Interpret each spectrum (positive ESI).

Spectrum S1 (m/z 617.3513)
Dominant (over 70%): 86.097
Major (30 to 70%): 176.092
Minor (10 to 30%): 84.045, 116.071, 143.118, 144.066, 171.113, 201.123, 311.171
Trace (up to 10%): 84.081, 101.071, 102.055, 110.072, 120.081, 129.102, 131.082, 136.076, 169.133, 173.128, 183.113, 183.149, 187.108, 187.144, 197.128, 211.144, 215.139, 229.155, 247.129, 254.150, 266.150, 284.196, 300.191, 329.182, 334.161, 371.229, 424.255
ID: Small ions: 173.128 C8H17N2O2+, 171.113 C8H15N2O2+, 169.133 C9H17N2O+, 144.066 C6H10NO3+, 143.118 C7H15N2O+, 116.071 C5H10NO2+, 110.072 C5H8N3+, 102.055 C4H8NO2+, 86.097 C5H12N+, 84.081 C5H10N+, 84.045 C4H6NO+. RT 4.6 min.

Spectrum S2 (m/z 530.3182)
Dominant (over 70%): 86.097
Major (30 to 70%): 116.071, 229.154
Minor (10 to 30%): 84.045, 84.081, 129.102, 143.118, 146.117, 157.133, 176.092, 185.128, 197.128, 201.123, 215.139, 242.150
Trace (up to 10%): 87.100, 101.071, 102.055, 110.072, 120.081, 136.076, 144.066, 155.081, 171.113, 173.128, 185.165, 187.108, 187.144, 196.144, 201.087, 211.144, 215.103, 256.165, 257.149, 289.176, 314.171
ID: Best ion formula, uncertain: C24H44N5O8+. A better scan would help confirm this. RT 4.9 min.
Peaks:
84.045 = C4H6NO+
84.081 = C5H10N+
86.097 = C5H12N+
101.071 = C4H9N2O+
102.055 = C4H8NO2+
110.072 = C5H8N3+
116.071 = C5H10NO2+
143.118 = C7H15N2O+
144.066 = C6H10NO3+
146.117 = C7H16NO2+
155.081 = C7H11N2O2+
157.133 = C8H17N2O+
171.113 = C8H15N2O2+
173.128 = C8H17N2O2+
176.092 = C7H14NO4+
185.128 = C9H17N2O2+
185.165 = C10H21N2O+
187.108 = C8H15N2O3+
187.144 = C9H19N2O2+
196.144 = C10H18N3O+
197.128 = C10H17N2O2+
201.087 = C8H13N2O4+
201.123 = C9H17N2O3+
211.144 = C11H19N2O2+
215.103 = C9H15N2O4+
215.139 = C10H19N2O3+
229.154 = C11H21N2O3+
242.150 = C11H20N3O3+
256.165 = C12H22N3O3+
257.149 = C12H21N2O4+
289.176 = C13H25N2O5+
314.171 = C14H24N3O5+

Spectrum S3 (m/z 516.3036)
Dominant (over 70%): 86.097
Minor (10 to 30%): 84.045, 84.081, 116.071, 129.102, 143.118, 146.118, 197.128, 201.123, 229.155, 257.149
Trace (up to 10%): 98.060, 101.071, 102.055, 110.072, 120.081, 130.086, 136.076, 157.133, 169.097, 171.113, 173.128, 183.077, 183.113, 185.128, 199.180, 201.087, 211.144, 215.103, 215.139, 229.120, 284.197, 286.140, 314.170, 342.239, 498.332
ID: Best ion formula, uncertain: C23H42N5O8+. A better scan would help confirm this. RT 4.6 min.
Peaks:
84.045 = C4H6NO+
84.081 = C5H10N+
86.097 = C5H12N+
101.071 = C4H9N2O+
102.055 = C4H8NO2+
110.072 = C5H8N3+
116.071 = C5H10NO2+
136.076 = C8H10NO+
143.118 = C7H15N2O+
146.118 = C7H16NO2+
157.133 = C8H17N2O+
171.113 = C8H15N2O2+
173.128 = C8H17N2O2+
185.128 = C9H17N2O2+
197.128 = C10H17N2O2+
199.180 = C11H23N2O+
201.087 = C8H13N2O4+
201.123 = C9H17N2O3+
211.144 = C11H19N2O2+
215.103 = C9H15N2O4+
215.139 = C10H19N2O3+
229.155 = C11H21N2O3+
257.149 = C12H21N2O4+
284.197 = C14H26N3O3+
286.140 = C12H20N3O5+
314.170 = C14H24N3O5+
342.239 = C17H32N3O4+ loss of C6H10N2O4

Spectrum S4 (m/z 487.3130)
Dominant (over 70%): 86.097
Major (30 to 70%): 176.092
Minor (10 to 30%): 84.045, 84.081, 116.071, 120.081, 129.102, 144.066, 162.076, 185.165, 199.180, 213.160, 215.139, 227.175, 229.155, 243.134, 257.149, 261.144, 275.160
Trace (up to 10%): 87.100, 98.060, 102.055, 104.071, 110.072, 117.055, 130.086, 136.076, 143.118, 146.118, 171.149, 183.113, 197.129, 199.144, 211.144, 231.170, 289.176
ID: Best ion formula, uncertain: C23H43N4O7+. RT 4.7 min.
Peaks:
84.045 = C4H6NO+
84.081 = C5H10N+
86.097 = C5H12N+
102.055 = C4H8NO2+
110.072 = C5H8N3+
116.071 = C5H10NO2+
117.055 = C5H9O3+
130.086 = C6H12NO2+
136.076 = C8H10NO+
144.066 = C6H10NO3+
146.118 = C7H16NO2+
162.076 = C6H12NO4+
171.149 = C9H19N2O+
176.092 = C7H14NO4+
183.113 = C9H15N2O2+
185.165 = C10H21N2O+
197.129 = C10H17N2O2+
199.144 = C10H19N2O2+
199.180 = C11H23N2O+
211.144 = C11H19N2O2+
213.160 = C11H21N2O2+
215.139 = C10H19N2O3+
227.175 = C12H23N2O2+
229.155 = C11H21N2O3+
231.170 = C11H23N2O3+
243.134 = C11H19N2O4+
257.149 = C12H21N2O4+
261.144 = C11H21N2O5+
275.160 = C12H23N2O5+
289.176 = C13H25N2O5+ loss of C10H18N2O2

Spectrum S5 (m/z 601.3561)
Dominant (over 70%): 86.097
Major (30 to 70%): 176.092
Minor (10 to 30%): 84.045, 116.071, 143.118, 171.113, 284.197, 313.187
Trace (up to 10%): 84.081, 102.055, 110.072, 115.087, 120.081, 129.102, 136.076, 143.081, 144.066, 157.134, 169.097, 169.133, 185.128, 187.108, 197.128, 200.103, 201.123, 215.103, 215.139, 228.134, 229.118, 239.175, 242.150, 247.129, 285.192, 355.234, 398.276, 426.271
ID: Formula candidates: C27H49N6O9+, score 0.11. Small ions: 171.113 C8H15N2O2+, 169.133 C9H17N2O+, 157.134 C8H17N2O+, 144.066 C6H10NO3+, 143.118 C7H15N2O+, 116.071 C5H10NO2+, 86.097 C5H12N+, 84.081 C5H10N+, 84.045 C4H6NO+. RT 4.6 min.

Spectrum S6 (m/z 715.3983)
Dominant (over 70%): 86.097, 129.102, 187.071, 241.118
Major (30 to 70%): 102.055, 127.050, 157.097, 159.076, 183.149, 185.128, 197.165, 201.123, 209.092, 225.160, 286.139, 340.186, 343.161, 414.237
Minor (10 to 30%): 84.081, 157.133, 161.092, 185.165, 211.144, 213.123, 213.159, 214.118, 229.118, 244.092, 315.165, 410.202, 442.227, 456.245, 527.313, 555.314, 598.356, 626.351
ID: Small ions: 161.092 C6H13N2O3+, 159.076 C6H11N2O3+, 157.133 C8H17N2O+, 157.097 C7H13N2O2+, 127.050 C5H7N2O2+, 102.055 C4H8NO2+, 86.097 C5H12N+, 84.081 C5H10N+. RT 4.7 min.

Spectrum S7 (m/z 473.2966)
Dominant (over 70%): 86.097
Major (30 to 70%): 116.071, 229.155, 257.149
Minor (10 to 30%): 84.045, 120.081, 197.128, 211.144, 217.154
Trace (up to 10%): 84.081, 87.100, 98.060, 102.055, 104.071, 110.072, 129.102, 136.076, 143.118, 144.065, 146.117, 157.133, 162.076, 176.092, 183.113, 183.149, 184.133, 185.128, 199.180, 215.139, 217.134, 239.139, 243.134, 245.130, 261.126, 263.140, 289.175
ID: C22H41N4O7+; most likely C22H40N4O7 as [M+H]+. No structure assigned. A better scan would help confirm this. RT 4.7 min.
Peaks:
84.045 = C4H6NO+
84.081 = C5H10N+
86.097 = C5H12N+
102.055 = C4H8NO2+
104.071 = C4H10NO2+
116.071 = C5H10NO2+
144.065 = C6H10NO3+
157.133 = C8H17N2O+
176.092 = C7H14NO4+
183.149 = C10H19N2O+
184.133 = C10H18NO2+
185.128 = C9H17N2O2+
197.128 = C10H17N2O2+
211.144 = C11H19N2O2+
215.139 = C10H19N2O3+
217.134 = C13H17N2O+
217.154 = C10H21N2O3+
229.155 = C11H21N2O3+
243.134 = C11H19N2O4+
257.149 = C12H21N2O4+

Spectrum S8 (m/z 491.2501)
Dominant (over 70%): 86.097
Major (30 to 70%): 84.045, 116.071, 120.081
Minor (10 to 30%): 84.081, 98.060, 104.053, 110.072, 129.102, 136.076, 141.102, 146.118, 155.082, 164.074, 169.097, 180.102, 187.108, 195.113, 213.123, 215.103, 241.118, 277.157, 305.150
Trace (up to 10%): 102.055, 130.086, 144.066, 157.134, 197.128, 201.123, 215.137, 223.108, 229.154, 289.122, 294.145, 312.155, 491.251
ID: Best ion formula, uncertain: C24H35N4O7+. RT 4.9 min.
Peaks:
84.045 = C4H6NO+
84.081 = C5H10N+
86.097 = C5H12N+
98.060 = C5H8NO+
102.055 = C4H8NO2+
110.072 = C5H8N3+
116.071 = C5H10NO2+
130.086 = C6H12NO2+
136.076 = C8H10NO+
141.102 = C7H13N2O+
144.066 = C6H10NO3+
146.118 = C7H16NO2+
155.082 = C7H11N2O2+
157.134 = C8H17N2O+
169.097 = C8H13N2O2+
180.102 = C10H14NO2+
187.108 = C8H15N2O3+
195.113 = C10H15N2O2+
197.128 = C10H17N2O2+
201.123 = C9H17N2O3+
213.123 = C10H17N2O3+
215.103 = C9H15N2O4+
223.108 = C11H15N2O3+
229.154 = C11H21N2O3+
241.118 = C11H17N2O4+
277.157 = C18H19N3+•
294.145 = C14H20N3O4+ loss of C10H15NO3
305.150 = C16H21N2O4+ loss of C8H14N2O3
312.155 = C14H22N3O5+ loss of C10H13NO2
491.251 = precursor

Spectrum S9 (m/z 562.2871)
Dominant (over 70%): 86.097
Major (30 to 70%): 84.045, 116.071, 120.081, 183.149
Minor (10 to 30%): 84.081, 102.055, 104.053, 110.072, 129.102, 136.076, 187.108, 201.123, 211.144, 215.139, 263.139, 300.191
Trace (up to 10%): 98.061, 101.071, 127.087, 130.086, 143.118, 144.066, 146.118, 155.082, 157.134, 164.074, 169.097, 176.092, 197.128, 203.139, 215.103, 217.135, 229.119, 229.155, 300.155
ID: Formula candidates: C27H40N5O8+, score 0.15. Small ions: 169.097 C8H13N2O2+, 157.134 C8H17N2O+, 155.082 C7H11N2O2+, 146.118 C7H16NO2+, 144.066 C6H10NO3+, 143.118 C7H15N2O+, 136.076 C8H10NO+, 130.086 C6H12NO2+, 127.087 C6H11N2O+, 116.071 C5H10NO2+, 110.072 C5H8N3+, 102.055 C4H8NO2+, 101.071 C4H9N2O+, 98.061 C5H8NO+, 86.097 C5H12N+. RT 4.7 min.

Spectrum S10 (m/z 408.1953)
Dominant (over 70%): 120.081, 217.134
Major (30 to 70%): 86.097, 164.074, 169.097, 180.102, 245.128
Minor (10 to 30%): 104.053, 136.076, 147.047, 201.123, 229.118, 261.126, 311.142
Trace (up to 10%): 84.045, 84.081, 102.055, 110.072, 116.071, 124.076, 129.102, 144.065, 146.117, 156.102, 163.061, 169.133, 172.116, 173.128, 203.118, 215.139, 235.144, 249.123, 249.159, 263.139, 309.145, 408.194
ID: Formula candidates: C20H30N3O4S+, score 0.41. Small ions: 169.133 C9H17N2O+, 169.097 C8H13N2O2+, 146.117 C7H16NO2+, 136.076 C8H10NO+, 116.071 C5H10NO2+, 102.055 C4H8NO2+, 86.097 C5H12N+, 84.081 C5H10N+, 84.045 C4H6NO+. RT 4.8 min.

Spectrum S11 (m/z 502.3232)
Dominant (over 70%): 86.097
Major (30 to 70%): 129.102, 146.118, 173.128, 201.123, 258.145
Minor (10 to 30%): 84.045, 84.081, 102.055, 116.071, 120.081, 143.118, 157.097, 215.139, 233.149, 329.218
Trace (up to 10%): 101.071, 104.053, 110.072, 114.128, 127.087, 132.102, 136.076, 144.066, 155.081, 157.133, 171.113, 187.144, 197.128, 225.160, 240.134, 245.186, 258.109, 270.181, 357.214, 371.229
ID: C23H44N5O7+; most likely C23H43N5O7 as [M+H]+. No structure assigned. RT 4.8 min.
Peaks:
84.045 = C4H6NO+
84.081 = C5H10N+
86.097 = C5H12N+
101.071 = C4H9N2O+
102.055 = C4H8NO2+
110.072 = C5H8N3+
114.128 = C7H16N+
116.071 = C5H10NO2+
127.087 = C6H11N2O+
132.102 = C6H14NO2+
136.076 = C8H10NO+
143.118 = C7H15N2O+
144.066 = C6H10NO3+
146.118 = C7H16NO2+
155.081 = C7H11N2O2+
157.097 = C7H13N2O2+
157.133 = C8H17N2O+
171.113 = C8H15N2O2+
173.128 = C8H17N2O2+
187.144 = C9H19N2O2+
197.128 = C10H17N2O2+
201.123 = C9H17N2O3+
215.139 = C10H19N2O3+
225.160 = C12H21N2O2+
233.149 = C10H21N2O4+
240.134 = C11H18N3O3+
245.186 = C12H25N2O3+
258.109 = C10H16N3O5+
258.145 = C11H20N3O4+
270.181 = C13H24N3O3+
329.218 = C15H29N4O4+ loss of C8H15NO3
357.214 = C16H29N4O5+ loss of C7H15NO2
371.229 = C17H31N4O5+ loss of C6H13NO2

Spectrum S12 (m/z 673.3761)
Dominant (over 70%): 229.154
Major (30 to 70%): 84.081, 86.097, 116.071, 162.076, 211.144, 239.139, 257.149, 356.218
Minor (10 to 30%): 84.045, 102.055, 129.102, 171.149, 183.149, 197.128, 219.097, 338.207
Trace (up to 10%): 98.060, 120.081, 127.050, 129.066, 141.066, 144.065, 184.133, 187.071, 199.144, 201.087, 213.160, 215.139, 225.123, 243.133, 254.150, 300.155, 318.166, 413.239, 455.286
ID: C30H53N6O11+; most likely C30H52N6O11 as [M+H]+. No structure assigned. RT 4.8 min.
Peaks:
84.045 = C4H6NO+
84.081 = C5H10N+
86.097 = C5H12N+
98.060 = C5H8NO+
102.055 = C4H8NO2+
116.071 = C5H10NO2+
127.050 = C5H7N2O2+
129.066 = C5H9N2O2+
141.066 = C6H9N2O2+
144.065 = C6H10NO3+
162.076 = C6H12NO4+
171.149 = C9H19N2O+
183.149 = C10H19N2O+
184.133 = C10H18NO2+
187.071 = C7H11N2O4+
197.128 = C10H17N2O2+
199.144 = C10H19N2O2+
201.087 = C8H13N2O4+
211.144 = C11H19N2O2+
213.160 = C11H21N2O2+
215.139 = C10H19N2O3+
219.097 = C8H15N2O5+
225.123 = C11H17N2O3+
229.154 = C11H21N2O3+
239.139 = C12H19N2O3+
243.133 = C11H19N2O4+
254.150 = C12H20N3O3+
257.149 = C12H21N2O4+
300.155 = C13H22N3O5+
318.166 = C13H24N3O6+
338.207 = C17H28N3O4+
356.218 = C17H30N3O5+

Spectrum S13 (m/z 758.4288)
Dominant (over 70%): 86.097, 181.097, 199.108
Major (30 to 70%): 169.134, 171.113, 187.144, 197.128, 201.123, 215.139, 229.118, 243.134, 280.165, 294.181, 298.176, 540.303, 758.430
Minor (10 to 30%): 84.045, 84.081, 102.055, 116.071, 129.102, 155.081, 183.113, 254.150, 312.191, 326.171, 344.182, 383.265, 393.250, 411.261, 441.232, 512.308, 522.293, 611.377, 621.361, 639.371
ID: C34H60N7O12+; most likely C34H59N7O12 as [M+H]+. No structure assigned. RT 4.6 min.
Peaks:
84.045 = C4H6NO+
84.081 = C5H10N+
86.097 = C5H12N+
102.055 = C4H8NO2+
116.071 = C5H10NO2+
155.081 = C7H11N2O2+
169.134 = C9H17N2O+
171.113 = C8H15N2O2+
181.097 = C9H13N2O2+
183.113 = C9H15N2O2+
187.144 = C9H19N2O2+
197.128 = C10H17N2O2+
199.108 = C9H15N2O3+
201.123 = C9H17N2O3+
215.139 = C10H19N2O3+
229.118 = C10H17N2O4+
243.134 = C11H19N2O4+
254.150 = C12H20N3O3+
280.165 = C14H22N3O3+
294.181 = C15H24N3O3+
298.176 = C14H24N3O4+
312.191 = C15H26N3O4+
326.171 = C15H24N3O5+
344.182 = C15H26N3O6+
411.261 = C20H35N4O5+
639.371 = C30H51N6O9+ loss of C4H9NO3
758.430 = precursor

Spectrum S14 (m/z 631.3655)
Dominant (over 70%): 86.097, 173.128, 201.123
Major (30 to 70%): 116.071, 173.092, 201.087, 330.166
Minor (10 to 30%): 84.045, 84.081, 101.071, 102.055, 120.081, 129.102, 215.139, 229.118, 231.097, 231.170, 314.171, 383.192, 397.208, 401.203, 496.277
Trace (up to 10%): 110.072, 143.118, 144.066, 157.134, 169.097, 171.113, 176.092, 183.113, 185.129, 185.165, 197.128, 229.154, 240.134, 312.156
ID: C28H51N6O10+; most likely C28H50N6O10 as [M+H]+. No structure assigned. RT 4.6 min.
Peaks:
84.045 = C4H6NO+
84.081 = C5H10N+
86.097 = C5H12N+
101.071 = C4H9N2O+
102.055 = C4H8NO2+
110.072 = C5H8N3+
116.071 = C5H10NO2+
143.118 = C7H15N2O+
144.066 = C6H10NO3+
157.134 = C8H17N2O+
169.097 = C8H13N2O2+
171.113 = C8H15N2O2+
173.092 = C7H13N2O3+
173.128 = C8H17N2O2+
176.092 = C7H14NO4+
183.113 = C9H15N2O2+
185.129 = C9H17N2O2+
185.165 = C10H21N2O+
197.128 = C10H17N2O2+
201.087 = C8H13N2O4+
201.123 = C9H17N2O3+
215.139 = C10H19N2O3+
229.118 = C10H17N2O4+
229.154 = C11H21N2O3+
231.097 = C9H15N2O5+
231.170 = C11H23N2O3+
240.134 = C11H18N3O3+
312.156 = C14H22N3O5+
314.171 = C14H24N3O5+
330.166 = C14H24N3O6+
401.203 = C17H29N4O7+
496.277 = C23H38N5O7+ loss of C5H13NO3

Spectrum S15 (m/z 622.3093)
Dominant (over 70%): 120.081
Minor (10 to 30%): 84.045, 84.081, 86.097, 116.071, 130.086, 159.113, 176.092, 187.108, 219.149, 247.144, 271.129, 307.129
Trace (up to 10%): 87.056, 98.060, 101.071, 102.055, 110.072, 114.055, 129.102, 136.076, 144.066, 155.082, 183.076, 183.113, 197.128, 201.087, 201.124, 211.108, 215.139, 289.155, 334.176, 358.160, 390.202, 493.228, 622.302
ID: C29H44N5O10+; most likely C29H43N5O10 as [M+H]+. No structure assigned. RT 4.6 min.
Peaks:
84.045 = C4H6NO+
84.081 = C5H10N+
86.097 = C5H12N+
102.055 = C4H8NO2+
110.072 = C5H8N3+
116.071 = C5H10NO2+
130.086 = C6H12NO2+
136.076 = C8H10NO+
144.066 = C6H10NO3+
155.082 = C7H11N2O2+
159.113 = C7H15N2O2+
176.092 = C7H14NO4+
183.076 = C8H11N2O3+
187.108 = C8H15N2O3+
219.149 = C13H19N2O+
247.144 = C14H19N2O2+
271.129 = C12H19N2O5+
307.129 = C15H19N2O5+
334.176 = C17H24N3O4+
358.160 = C15H24N3O7+
390.202 = C20H28N3O5+
622.302 = precursor

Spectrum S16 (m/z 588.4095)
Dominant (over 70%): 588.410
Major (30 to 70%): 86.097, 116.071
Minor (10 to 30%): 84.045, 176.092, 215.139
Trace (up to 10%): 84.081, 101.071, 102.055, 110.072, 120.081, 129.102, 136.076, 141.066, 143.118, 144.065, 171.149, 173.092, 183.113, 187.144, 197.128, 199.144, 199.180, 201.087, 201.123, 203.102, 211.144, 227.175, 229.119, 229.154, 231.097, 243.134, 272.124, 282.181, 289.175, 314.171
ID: Tentatively O=C1CCCCCNC(=O)CCCCCNC(=O)CCCCCNC(=O)CCCCCNC(=O)CCCCCN1 (C30H55N5O5, [M+Na]+). This ion alone may not settle the call. RT 4.8 min.
Peaks:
84.045 = C4H6NO+
84.081 = C5H10N+
86.097 = C5H12N+
101.071 = C4H9N2O+
102.055 = C4H8NO2+
110.072 = C5H8N3+
116.071 = C5H10NO2+
136.076 = C8H10NO+
141.066 = C6H9N2O2+
143.118 = C7H15N2O+
144.065 = C6H10NO3+
171.149 = C9H19N2O+
173.092 = C7H13N2O3+
183.113 = C9H15N2O2+
187.144 = C9H19N2O2+
197.128 = C10H17N2O2+
199.144 = C10H19N2O2+
199.180 = C11H23N2O+
201.087 = C8H13N2O4+
201.123 = C9H17N2O3+
203.102 = C8H15N2O4+
211.144 = C11H19N2O2+
215.139 = C10H19N2O3+
227.175 = C12H23N2O2+
229.119 = C10H17N2O4+
229.154 = C11H21N2O3+
231.097 = C9H15N2O5+
243.134 = C11H19N2O4+
272.124 = C11H18N3O5+
282.181 = C14H24N3O3+
289.175 = C13H25N2O5+
314.171 = C14H24N3O5+
588.410 = precursor

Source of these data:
Source given for the study: Lingulodinium
Mass spectrometer: Q Exactive
Sample: method: positive mode; material: seawater dissolved organic matter (PPL extracted); setting: coastal pier, red tide bloom
Data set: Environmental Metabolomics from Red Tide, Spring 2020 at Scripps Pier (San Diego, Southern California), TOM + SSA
